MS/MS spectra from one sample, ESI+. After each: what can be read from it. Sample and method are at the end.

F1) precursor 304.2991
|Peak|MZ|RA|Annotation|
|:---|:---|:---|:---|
|1|304.2992|100|C21H38N+ (precursor)|
|2|80.0496|21|C5H6N+|
|3|182.1177|8||
|4|91.0543|8|C7H7+|
|5|90.9766|7||
|6|212.2377|4|C14H30N+ (loss of C7H8)|
|7|113.0597|4||
|8|58.0656|3|C3H8N+|
|9|71.0858|2|C5H11+|
|10|57.0704|2|C4H9+|
[M]+ of C21H38N; a weak lead is Benzododecinium, CCCCCCCCCCCC[N+](C)(C)Cc1ccccc1 or something close to it. Estimated probability 0.51. Eluted at 522 s.
Possible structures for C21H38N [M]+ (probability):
Benzododecinium, CCCCCCCCCCCC[N+](C)(C)Cc1ccccc1 (0.51)
Cetylpyridinium, CCCCCCCCCCCCCCCC[n+]1ccccc1 (0.10)
not listed (0.39)

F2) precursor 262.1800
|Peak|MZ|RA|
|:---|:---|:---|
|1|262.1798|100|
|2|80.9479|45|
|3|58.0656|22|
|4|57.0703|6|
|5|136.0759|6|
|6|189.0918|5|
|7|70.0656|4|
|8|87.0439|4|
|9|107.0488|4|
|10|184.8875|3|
Ion formula probably C16H24NO2+. This spectrum alone may not be enough to confirm it. Eluted at 526 s.

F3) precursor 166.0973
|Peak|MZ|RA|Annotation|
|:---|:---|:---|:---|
|1|124.0869|100|C6H10N3+ (loss of C2H2O)|
|2|166.0973|35|C8H12N3O+ (precursor)|
|3|84.9597|23||
|4|148.0868|17|C8H10N3+ (loss of H2O)|
|5|107.0604|15|C6H7N2+ (loss of C2H5NO)|
|6|87.0440|10||
|7|125.0713|9|C6H9N2O+ (loss of C2H3N)|
|8|142.9669|8||
|9|80.9479|8||
|10|125.0812|7||
C8H12N3O+; most likely C8H11N3O as [M+H]+. No structure assigned. Estimated probability 0.76. Eluted at 527 s.

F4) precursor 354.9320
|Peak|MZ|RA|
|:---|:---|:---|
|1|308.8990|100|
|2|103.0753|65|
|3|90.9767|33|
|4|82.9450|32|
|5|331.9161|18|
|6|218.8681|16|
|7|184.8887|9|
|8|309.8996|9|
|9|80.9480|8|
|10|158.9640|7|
Likely inorganic or metal-containing ion. Estimated probability 0.80. Eluted at 527 s.

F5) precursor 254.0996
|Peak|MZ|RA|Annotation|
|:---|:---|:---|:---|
|1|172.0968|100|C8H14NO3+ (loss of C2H3NaO2)|
|2|87.0441|63|C4H7O2+|
|3|254.0995|11|C10H17NNaO5+ (precursor)|
|4|186.1125|7|C9H16NO3+ (loss of CHNaO2)|
|5|194.0790|5|C8H13NNaO3+ (loss of C2H4O2)|
|6|173.1008|4||
|7|101.0597|4|C5H9O2+|
|8|86.0602|3||
Tentatively 2-[acetyl(2-acetyloxyethyl)amino]ethyl acetate, CC(=O)OCCN(CCOC(C)=O)C(C)=O (C10H17NO5, [M+Na]+). Class: Carboxylic acids and derivatives. Estimated probability 0.65. Eluted at 529 s.
Possible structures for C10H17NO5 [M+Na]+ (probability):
2-[acetyl(2-acetyloxyethyl)amino]ethyl acetate, CC(=O)OCCN(CCOC(C)=O)C(C)=O (0.65)
not listed (0.35)

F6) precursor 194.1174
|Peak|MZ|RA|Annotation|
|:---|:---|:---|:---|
|1|194.1175|100|C11H16NO2+ (precursor)|
|2|135.0440|52|C8H7O2+ (loss of C3H9N)|
|3|58.0656|18|C3H8N+|
|4|116.9680|5||
|5|107.0491|3|C7H7O+ (loss of C4H9NO)|
|6|136.0473|3||
|7|89.0599|2||
Tentatively (4-carboxyphenyl)methyl-trimethylazanium, C[N+](C)(C)Cc1ccc(C(=O)O)cc1 (C11H16NO2, [M]+). Estimated probability 0.57. Eluted at 530 s.
Possible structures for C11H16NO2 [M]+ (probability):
(4-carboxyphenyl)methyl-trimethylazanium, C[N+](C)(C)Cc1ccc(C(=O)O)cc1 (0.57)
(3-carboxyphenyl)methyl-trimethylazanium, C[N+](C)(C)Cc1cccc(C(=O)O)c1 (0.06)
not listed (0.37)

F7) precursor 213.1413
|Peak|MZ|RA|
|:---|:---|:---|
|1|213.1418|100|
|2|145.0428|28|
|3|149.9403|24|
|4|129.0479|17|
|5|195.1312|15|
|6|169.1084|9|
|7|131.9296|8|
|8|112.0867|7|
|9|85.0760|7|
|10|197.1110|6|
Mass differences fit H2O to 195.1312. Eluted at 536 s.

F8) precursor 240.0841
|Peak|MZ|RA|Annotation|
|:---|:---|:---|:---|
|1|172.0967|100|C8H14NO3+ (loss of CHNaO2)|
|2|87.0441|87|C4H7O2+|
|3|158.0812|30|C7H12NO3+ (loss of C2H3NaO2)|
|4|89.0598|9|C4H9O2+|
|5|240.0844|8|C9H15NNaO5+ (precursor)|
|6|90.9766|6||
|7|86.0602|5|C4H8NO+|
|8|80.9478|4||
Ion formula probably C9H15NNaO5+. This ion alone may not settle the call. Estimated probability 0.88. Eluted at 536 s.

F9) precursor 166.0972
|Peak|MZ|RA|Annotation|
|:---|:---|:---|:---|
|1|124.0869|100|C6H10N3+ (loss of C2H2O)|
|2|166.0975|37|C8H12N3O+ (precursor)|
|3|148.0869|16|C8H10N3+ (loss of H2O)|
|4|107.0604|14|C6H7N2+ (loss of C2H5NO)|
|5|84.9598|12||
|6|80.9480|11||
|7|125.0709|11|C6H9N2O+ (loss of C2H3N)|
|8|87.0442|10||
|9|125.0821|10||
|10|83.0606|5|C4H7N2+ (loss of C4H5NO)|
C8H12N3O+; most likely C8H11N3O as [M+H]+. No structure assigned. Estimated probability 0.84. Eluted at 538 s.
Possible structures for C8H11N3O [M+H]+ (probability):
N-(2,4-diaminophenyl)acetamide, CC(=O)Nc1ccc(N)cc1N (0.08)
CC(=O)Nc1cnc(C)nc1C (in silico) (0.05)
N-(2,5-dimethylpyrimidin-4-yl)acetamide, CC(=O)Nc1nc(C)ncc1C (in silico) (0.03)
not listed (0.84)

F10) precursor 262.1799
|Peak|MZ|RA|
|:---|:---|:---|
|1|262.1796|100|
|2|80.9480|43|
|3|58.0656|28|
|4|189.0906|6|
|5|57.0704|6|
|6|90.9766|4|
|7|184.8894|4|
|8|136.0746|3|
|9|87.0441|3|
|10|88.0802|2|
Ion formula probably C16H24NO2+. This scan alone may not settle the call. Eluted at 539 s.

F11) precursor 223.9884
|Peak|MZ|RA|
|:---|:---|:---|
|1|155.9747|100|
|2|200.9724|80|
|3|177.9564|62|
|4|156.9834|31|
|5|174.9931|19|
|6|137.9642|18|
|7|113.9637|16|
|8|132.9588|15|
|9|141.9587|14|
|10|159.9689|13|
Likely inorganic or metal-containing ion. Estimated probability 0.80. Eluted at 539 s.

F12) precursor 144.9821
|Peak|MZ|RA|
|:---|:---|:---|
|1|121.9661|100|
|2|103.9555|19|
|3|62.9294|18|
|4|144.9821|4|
Likely inorganic or metal-containing ion. Estimated probability 0.80. Eluted at 539 s.

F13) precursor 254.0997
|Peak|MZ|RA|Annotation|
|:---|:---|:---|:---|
|1|172.0969|100|C8H14NO3+ (loss of C2H3NaO2)|
|2|87.0441|59|C4H7O2+|
|3|254.0999|14|C10H17NNaO5+ (precursor)|
|4|186.1127|6|C9H16NO3+ (loss of CHNaO2)|
|5|194.0787|6|C8H13NNaO3+ (loss of C2H4O2)|
|6|173.1004|5||
|7|101.0596|4|C5H9O2+|
Tentatively 2-[acetyl(2-acetyloxyethyl)amino]ethyl acetate, CC(=O)OCCN(CCOC(C)=O)C(C)=O (C10H17NO5, [M+Na]+). Class: Carboxylic acids and derivatives. Estimated probability 0.65. Eluted at 540 s.
Possible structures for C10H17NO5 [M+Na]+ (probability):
2-[acetyl(2-acetyloxyethyl)amino]ethyl acetate, CC(=O)OCCN(CCOC(C)=O)C(C)=O (0.65)
not listed (0.35)

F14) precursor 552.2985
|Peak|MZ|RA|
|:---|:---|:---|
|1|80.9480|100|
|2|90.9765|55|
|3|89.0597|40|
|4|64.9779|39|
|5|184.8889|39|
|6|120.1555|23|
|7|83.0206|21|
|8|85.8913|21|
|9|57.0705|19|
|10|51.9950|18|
No annotation. Eluted at 540 s.

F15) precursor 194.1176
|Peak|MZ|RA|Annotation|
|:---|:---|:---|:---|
|1|194.1175|100|C11H16NO2+ (precursor)|
|2|135.0440|56|C8H7O2+ (loss of C3H9N)|
|3|58.0655|15|C3H8N+|
|4|116.9679|6||
|5|89.0598|4||
|6|107.0490|3|C7H7O+ (loss of C4H9NO)|
|7|136.0471|2||
Tentatively (4-carboxyphenyl)methyl-trimethylazanium, C[N+](C)(C)Cc1ccc(C(=O)O)cc1 (C11H16NO2, [M]+). Estimated probability 0.57. Eluted at 541 s.
Possible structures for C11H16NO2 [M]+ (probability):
(4-carboxyphenyl)methyl-trimethylazanium, C[N+](C)(C)Cc1ccc(C(=O)O)cc1 (0.57)
(3-carboxyphenyl)methyl-trimethylazanium, C[N+](C)(C)Cc1cccc(C(=O)O)c1 (0.06)
not listed (0.37)

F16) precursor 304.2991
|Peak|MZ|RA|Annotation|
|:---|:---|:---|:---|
|1|304.2992|100|C21H38N+ (precursor)|
|2|80.0496|18|C5H6N+|
|3|182.1175|9||
|4|91.0542|8|C7H7+|
|5|90.9767|6||
|6|113.0597|4||
|7|212.2370|3|C14H30N+ (loss of C7H8)|
|8|58.0656|2|C3H8N+|
|9|57.0703|2|C4H9+|
|10|82.9449|2||
[M]+ of C21H38N; a weak lead is Benzododecinium, CCCCCCCCCCCC[N+](C)(C)Cc1ccccc1 or something close to it. Estimated probability 0.51. Eluted at 543 s.
Possible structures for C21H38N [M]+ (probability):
Benzododecinium, CCCCCCCCCCCC[N+](C)(C)Cc1ccccc1 (0.51)
Cetylpyridinium, CCCCCCCCCCCCCCCC[n+]1ccccc1 (0.10)
not listed (0.39)

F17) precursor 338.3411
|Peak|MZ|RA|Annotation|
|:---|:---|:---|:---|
|1|184.8887|100||
|2|338.3419|38|C22H44NO+ (precursor)|
|3|69.0702|29|C5H9+|
|4|83.0856|26|C6H11+|
|5|57.0705|21|C4H9+|
|6|97.1012|20|C7H13+|
|7|95.0856|19|C7H11+|
|8|71.0860|17|C5H11+|
|9|111.1170|16|C8H15+|
|10|303.3051|15|C22H39+ (loss of H2O + NH3)|
Ion formula C22H44NO+; adduct and structure open. Class: Fatty Acyls. This scan alone may not settle the call. Estimated probability 0.95. Eluted at 544 s.

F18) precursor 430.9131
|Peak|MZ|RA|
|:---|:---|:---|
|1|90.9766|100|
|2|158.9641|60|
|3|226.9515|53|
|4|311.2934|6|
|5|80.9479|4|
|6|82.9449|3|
Likely salt cluster ion: C6H6O12Na7+. Estimated probability 0.84. Eluted at 547 s.

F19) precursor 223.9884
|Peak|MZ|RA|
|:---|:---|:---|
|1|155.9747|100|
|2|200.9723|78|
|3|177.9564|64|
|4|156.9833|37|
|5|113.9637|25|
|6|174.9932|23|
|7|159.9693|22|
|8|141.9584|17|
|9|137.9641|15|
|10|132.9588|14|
Likely inorganic or metal-containing ion. Estimated probability 0.80. Eluted at 549 s.

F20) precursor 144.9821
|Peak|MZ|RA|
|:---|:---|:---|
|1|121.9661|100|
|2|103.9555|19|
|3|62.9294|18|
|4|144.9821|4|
Likely inorganic or metal-containing ion. Estimated probability 0.80. Eluted at 550 s.

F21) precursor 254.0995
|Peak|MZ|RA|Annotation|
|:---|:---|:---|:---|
|1|172.0968|100|C8H14NO3+ (loss of C2H3NaO2)|
|2|87.0441|59|C4H7O2+|
|3|254.0997|14|C10H17NNaO5+ (precursor)|
|4|194.0787|7|C8H13NNaO3+ (loss of C2H4O2)|
|5|173.1003|5||
|6|186.1122|5|C9H16NO3+ (loss of CHNaO2)|
|7|101.0598|3||
|8|86.0602|3||
Tentatively 2-[acetyl(2-acetyloxyethyl)amino]ethyl acetate, CC(=O)OCCN(CCOC(C)=O)C(C)=O (C10H17NO5, [M+Na]+). Class: Carboxylic acids and derivatives. Estimated probability 0.65. Eluted at 550 s.
Possible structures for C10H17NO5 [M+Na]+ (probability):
2-[acetyl(2-acetyloxyethyl)amino]ethyl acetate, CC(=O)OCCN(CCOC(C)=O)C(C)=O (0.65)
not listed (0.35)

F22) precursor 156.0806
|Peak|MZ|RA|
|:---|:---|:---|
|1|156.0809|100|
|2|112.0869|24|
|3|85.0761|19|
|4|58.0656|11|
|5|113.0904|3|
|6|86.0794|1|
No annotation. Eluted at 552 s.

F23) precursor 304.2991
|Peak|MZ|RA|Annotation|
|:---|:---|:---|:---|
|1|304.2993|100|C21H38N+ (precursor)|
|2|80.0497|20|C5H6N+|
|3|182.1177|12||
|4|91.0542|9|C7H7+|
|5|90.9767|6||
|6|212.2375|5|C14H30N+ (loss of C7H8)|
|7|113.0599|5||
|8|58.0656|4|C3H8N+|
|9|57.0703|3|C4H9+|
|10|82.9450|3||
[M]+ of C21H38N; a weak lead is Benzododecinium, CCCCCCCCCCCC[N+](C)(C)Cc1ccccc1 or something close to it. Estimated probability 0.50. Eluted at 553 s.
Possible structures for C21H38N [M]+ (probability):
Benzododecinium, CCCCCCCCCCCC[N+](C)(C)Cc1ccccc1 (0.50)
Cetylpyridinium, CCCCCCCCCCCCCCCC[n+]1ccccc1 (0.10)
not listed (0.40)

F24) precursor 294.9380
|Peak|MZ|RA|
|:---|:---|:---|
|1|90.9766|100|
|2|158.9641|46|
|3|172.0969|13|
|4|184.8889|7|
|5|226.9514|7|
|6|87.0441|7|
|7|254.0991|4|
Likely inorganic or metal-containing ion. Estimated probability 0.80. Eluted at 554 s.

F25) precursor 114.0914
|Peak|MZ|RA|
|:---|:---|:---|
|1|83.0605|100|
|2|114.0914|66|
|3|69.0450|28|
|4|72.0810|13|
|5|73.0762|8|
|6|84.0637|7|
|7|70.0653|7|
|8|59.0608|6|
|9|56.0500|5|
Ion formula C6H12NO+; adduct and structure open. Eluted at 558 s.

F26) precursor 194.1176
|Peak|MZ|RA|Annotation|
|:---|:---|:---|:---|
|1|194.1175|100|C11H16NO2+ (precursor)|
|2|135.0440|52|C8H7O2+ (loss of C3H9N)|
|3|58.0656|14|C3H8N+|
|4|89.0597|8||
|5|116.9679|3||
|6|136.0475|2||
|7|107.0489|2|C7H7O+ (loss of C4H9NO)|
Tentatively (4-carboxyphenyl)methyl-trimethylazanium, C[N+](C)(C)Cc1ccc(C(=O)O)cc1 (C11H16NO2, [M]+). Estimated probability 0.56. Eluted at 561 s.
Possible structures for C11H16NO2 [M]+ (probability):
(4-carboxyphenyl)methyl-trimethylazanium, C[N+](C)(C)Cc1ccc(C(=O)O)cc1 (0.56)
(3-carboxyphenyl)methyl-trimethylazanium, C[N+](C)(C)Cc1cccc(C(=O)O)c1 (0.06)
not listed (0.38)

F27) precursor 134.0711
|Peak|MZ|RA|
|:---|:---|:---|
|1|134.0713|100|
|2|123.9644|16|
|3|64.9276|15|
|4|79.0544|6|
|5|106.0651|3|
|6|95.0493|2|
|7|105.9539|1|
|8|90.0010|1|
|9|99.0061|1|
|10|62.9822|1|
Ion formula C7H8N3+; adduct and structure open. Eluted at 563 s.

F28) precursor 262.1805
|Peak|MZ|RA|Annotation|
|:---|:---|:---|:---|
|1|262.1796|100|C16H24NO2+ (precursor)|
|2|58.0656|22|C3H8N+|
|3|80.9481|9||
|4|189.0906|5|C12H13O2+ (loss of C4H11N)|
|5|245.1514|3||
|6|251.2031|3||
|7|57.0703|3|C4H9+|
|8|142.0592|2||
|9|78.9656|2||
|10|53.9206|2||
C16H24NO2+; most likely C16H23NO2 as [M+H]+. No structure assigned. Estimated probability 0.75. Eluted at 564 s.

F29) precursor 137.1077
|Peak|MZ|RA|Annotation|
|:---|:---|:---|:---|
|1|137.1072|100|C8H13N2+ (precursor)|
|2|109.0760|12|C6H9N2+ (loss of C2H4)|
|3|111.0553|10||
|4|94.0652|7|C6H8N+ (loss of C2H5N)|
|5|95.0602|7|C5H7N2+ (loss of C3H6)|
|6|81.0450|3|C4H5N2+ (loss of C4H8)|
|7|120.0449|3||
|8|107.0490|3||
|9|91.0540|2|C7H7+ (loss of CH6N2)|
|10|96.0560|2||
C8H13N2+; most likely C8H12N2 as [M+H]+. No structure assigned. Estimated probability 0.86. Eluted at 567 s.

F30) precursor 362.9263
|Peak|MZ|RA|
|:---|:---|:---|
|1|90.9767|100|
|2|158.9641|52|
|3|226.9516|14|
Likely salt cluster ion: C5H5O10Na6+. Estimated probability 0.94. Eluted at 568 s.

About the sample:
Acquired on: Q Exactive
Study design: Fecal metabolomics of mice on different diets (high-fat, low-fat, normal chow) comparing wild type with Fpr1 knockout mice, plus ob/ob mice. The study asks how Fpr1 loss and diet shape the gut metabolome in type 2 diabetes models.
Run type: blank
Dataset: SEED - Fpr1
